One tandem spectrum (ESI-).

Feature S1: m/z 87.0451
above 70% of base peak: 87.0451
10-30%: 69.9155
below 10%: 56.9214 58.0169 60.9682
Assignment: Ion formula probably C4H7O2-.
